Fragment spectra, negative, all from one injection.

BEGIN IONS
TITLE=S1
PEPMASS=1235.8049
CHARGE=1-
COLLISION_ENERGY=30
87.009 65 C3H3O3-
101.025 4 C4H5O3-
113.025 9 C5H5O3-
126.057 4 C6H8NO2-
140.036 3
142.052 5 C6H8NO3-
150.057 4
170.047 4 C7H8NO4-
290.088 100 C11H16NO8-
620.601 5
768.249 3
END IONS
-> Likely formula C63H116N2O21 ([M-H]-, ion C63H115N2O21-). Likely class: Sphingolipids. (p = 0.95). Elutes at 1358 s.
Structure candidates for C63H116N2O21 [M-H]-, most likely first: GM3 d18:1/22:0, CCCCCCCCCCCCCC=CC(O)C(COC1OC(CO)C(OC2OC(CO)C(O)C(OC3(C(=O)O)CC(O)C(NC(C)=O)C(C(O)C(O)CO)O3)C2O)C(O)C1O)NC(=O)CCCCCCCCCCCCCCCCCCCCC 0.20 | GM3 d20:0/20:1, CCCCCCCCC=CCCCCCCCCCC(=O)NC(COC1OC(CO)C(OC2OC(CO)C(O)C(OC3(C(=O)O)CC(O)C(NC(C)=O)C(C(O)C(O)CO)O3)C2O)C(O)C1O)C(O)CCCCCCCCCCCCCCCCC 0.15 | CCCCCCCCCCCCCCCCCC=CC(O)C(COC1OC(CO)C(OC2OC(CO)C(O)C(OC3(C(=O)O)CC(O)C(NC(C)=O)C(C(O)C(O)CO)O3)C2O)C(O)C1O)NC(=O)CCCCCCCCCCCCCCCCC 0.04 | CCCCCCCCCCCCCCCCCCCC=CC(O)C(COC1OC(CO)C(OC2OC(CO)C(O)C(OC3(C(=O)O)CC(O)C(NC(C)=O)C(C(O)C(O)CO)O3)C2O)C(O)C1O)NC(=O)CCCCCCCCCCCCCCC 0.04 | CCCCCCCCCCCC=CC(O)C(COC1OC(CO)C(OC2OC(CO)C(O)C(OC3(C(=O)O)CC(O)C(NC(C)=O)C(C(O)C(O)CO)O3)C2O)C(O)C1O)NC(=O)CCCCCCCCCCCCCCCCCCCCCCC 0.03 | none of these 0.54

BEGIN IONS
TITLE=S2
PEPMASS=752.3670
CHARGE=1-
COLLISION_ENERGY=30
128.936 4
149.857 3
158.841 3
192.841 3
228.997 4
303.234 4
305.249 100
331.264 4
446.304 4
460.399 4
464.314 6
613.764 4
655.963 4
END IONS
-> Ranked ion formulas (unconfirmed): C42H58NO7S2- (65% of fragment height). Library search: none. Elutes at 1358 s.

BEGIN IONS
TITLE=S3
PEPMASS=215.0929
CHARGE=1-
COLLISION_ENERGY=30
57.034 13 C3H5O-
59.014 39 C2H3O2-
71.014 7 C3H3O2-
73.030 10 C3H5O2-
83.051 7 C5H7O-
87.009 17 C3H3O3-
97.067 7 C6H9O-
109.067 6 C7H9O-
111.046 15 C6H7O2-
111.083 6 C7H11O-
125.098 22 C8H13O- (loss of C2H2O4)
127.041 9 C6H7O3- (loss of C4H8O2)
127.077 8 C7H11O2- (loss of C3H4O3)
153.093 17 C9H13O2- (loss of CH2O3)
153.129 20
171.104 69 C9H15O3- (loss of CO2)
197.119 22
215.093 100 C10H15O5- precursor
END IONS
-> Ion formula probably C10H15O5-. (p = 0.84) The spectrum may be mixed. Elutes at 1358 s.

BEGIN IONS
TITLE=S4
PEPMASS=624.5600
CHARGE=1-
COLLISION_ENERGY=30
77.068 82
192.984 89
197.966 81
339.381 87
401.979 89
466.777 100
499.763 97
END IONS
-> Likely inorganic or metal-containing ion. (p = 0.65). Elutes at 1359 s.

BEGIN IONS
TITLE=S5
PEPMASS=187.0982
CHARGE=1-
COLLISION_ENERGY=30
59.014 7 C2H3O2-
87.009 5 C3H3O3-
99.927 3
119.036 5 C4H7O4- (loss of C5H8)
125.062 9 C7H9O2- (loss of C2H6O2)
125.098 100 C8H13O- (loss of CH2O3)
126.102 7
129.057 4
143.072 26 C7H11O3- (loss of C2H4O)
143.109 3
166.993 3
187.098 85 C9H15O4- precursor
END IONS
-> Likely formula C9H16O4 ([M-H]-, ion C9H15O4-). (p = 0.89). Elutes at 1361 s.
Structure candidates for C9H16O4 [M-H]-, most likely first: Azelaic acid, O=C(O)CCCCCCCC(=O)O 0.17 | Aspinonene, CC(O)C=CC(O)(CO)C1OC1C 0.04 | none of these 0.79

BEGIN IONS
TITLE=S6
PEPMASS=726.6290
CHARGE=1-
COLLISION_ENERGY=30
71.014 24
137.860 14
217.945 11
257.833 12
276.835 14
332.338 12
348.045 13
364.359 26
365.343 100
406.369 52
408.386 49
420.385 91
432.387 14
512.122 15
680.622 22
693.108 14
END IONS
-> Neutral losses: CH2O2 to 680.622. Small ions: 71.014 C3H3O2-. Ranked ion formulas (unconfirmed): C43H84NO7- (64% of fragment height). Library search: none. Elutes at 1361 s.

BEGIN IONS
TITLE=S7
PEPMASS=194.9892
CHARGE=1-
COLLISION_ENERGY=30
130.993 100 C3F5- (loss of CHFO2)
END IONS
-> Ion formula probably C4HF6O2-. Another ion of the same compound would help confirm this. (p = 0.61). Elutes at 1365 s.

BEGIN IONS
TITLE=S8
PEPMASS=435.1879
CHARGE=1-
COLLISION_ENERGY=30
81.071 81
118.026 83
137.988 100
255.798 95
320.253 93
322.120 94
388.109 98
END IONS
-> Ion formula probably C19H31O11-. Another ion of the same compound would help confirm this. Much of the strong signal is not assigned to this ion. Elutes at 1365 s.

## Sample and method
Organism or sample type: Homo sapiens
MS platform: Thermo Q Exactive Orbitrap
Study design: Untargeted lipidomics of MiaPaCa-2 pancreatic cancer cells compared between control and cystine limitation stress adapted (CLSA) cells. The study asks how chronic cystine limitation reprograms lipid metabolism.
Run details: material: pancreatic cancer cells; strain: MiaPaCa-2; extract: methanol/MTBE/water lipid extraction (upper MTBE phase); chromatography: Reversed phase; Cadenza CD-C18 HPLC column (3.0 μm) 2.0 mm i.d. x 150 mm length (Imtakt, CD025)
Dataset: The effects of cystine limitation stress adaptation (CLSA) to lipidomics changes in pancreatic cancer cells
